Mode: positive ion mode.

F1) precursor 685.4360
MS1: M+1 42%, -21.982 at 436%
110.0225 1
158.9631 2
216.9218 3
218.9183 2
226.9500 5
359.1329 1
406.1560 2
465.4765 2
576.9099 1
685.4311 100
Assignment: Composition C42H63NaO4P+; not identified further. Another ion of the same compound would help confirm this. Eluted at 17.3 min. Energy setting: 27.

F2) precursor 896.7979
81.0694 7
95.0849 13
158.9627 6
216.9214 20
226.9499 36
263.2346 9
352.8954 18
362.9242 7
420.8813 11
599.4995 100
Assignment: Reads as salt cluster ion (C12H12O24ClNa14+). The spectrum may be mixed. Eluted at 17.3 min. Energy setting: 27.

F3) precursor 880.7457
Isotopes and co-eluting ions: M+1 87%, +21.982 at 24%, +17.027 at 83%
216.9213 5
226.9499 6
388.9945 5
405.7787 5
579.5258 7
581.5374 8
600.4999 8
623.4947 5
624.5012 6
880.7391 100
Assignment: Tentative composition C55H100NaO6+. What was isolated is the M+1 isotope of that ion. Eluted at 17.3 min. Energy setting: 27.

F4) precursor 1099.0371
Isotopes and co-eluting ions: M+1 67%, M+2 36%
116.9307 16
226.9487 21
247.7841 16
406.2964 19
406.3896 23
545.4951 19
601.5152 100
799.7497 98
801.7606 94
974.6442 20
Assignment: Composition C71H136NO6+; not identified further. This scan alone may not settle the call. Some main peaks are unassigned, so the spectrum may be mixed. Eluted at 17.3 min. Energy setting: 27.

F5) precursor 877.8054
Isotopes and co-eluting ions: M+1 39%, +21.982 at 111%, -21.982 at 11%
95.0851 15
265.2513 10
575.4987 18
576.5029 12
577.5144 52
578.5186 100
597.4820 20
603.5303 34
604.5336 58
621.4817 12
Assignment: Composition C55H106NO6+; not identified further. What was isolated is the M+1 isotope of that ion. Eluted at 17.4 min. Energy setting: 27.

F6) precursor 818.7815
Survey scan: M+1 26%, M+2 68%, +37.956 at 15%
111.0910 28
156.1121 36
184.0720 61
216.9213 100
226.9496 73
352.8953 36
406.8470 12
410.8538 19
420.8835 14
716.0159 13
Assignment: Reads as salt cluster ion (C10H10O20Cl2Na13+). Eluted at 17.4 min. Energy setting: 27.

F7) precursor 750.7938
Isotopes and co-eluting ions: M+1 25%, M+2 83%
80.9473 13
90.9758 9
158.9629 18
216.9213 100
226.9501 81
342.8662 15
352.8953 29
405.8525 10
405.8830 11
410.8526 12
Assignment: Reads as salt cluster ion (C9H9O18Cl2Na12+). This scan alone may not settle the call. Eluted at 17.4 min. Energy setting: 27.

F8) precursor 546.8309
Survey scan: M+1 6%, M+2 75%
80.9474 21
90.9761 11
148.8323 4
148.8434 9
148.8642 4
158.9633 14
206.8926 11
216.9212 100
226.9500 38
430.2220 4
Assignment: Reads as inorganic or metal-containing ion. Eluted at 17.4 min. Energy setting: 27.

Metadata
Sample origin: Helicoverpa armigera
Mass spectrometer: Thermo Fusion Tribrid Orbitrap
Time: mid response (12-24 h)
Material: whole larvae
Medium: artificial diet
Treatment: artificial diet (control)
Method: positive mode
Sample: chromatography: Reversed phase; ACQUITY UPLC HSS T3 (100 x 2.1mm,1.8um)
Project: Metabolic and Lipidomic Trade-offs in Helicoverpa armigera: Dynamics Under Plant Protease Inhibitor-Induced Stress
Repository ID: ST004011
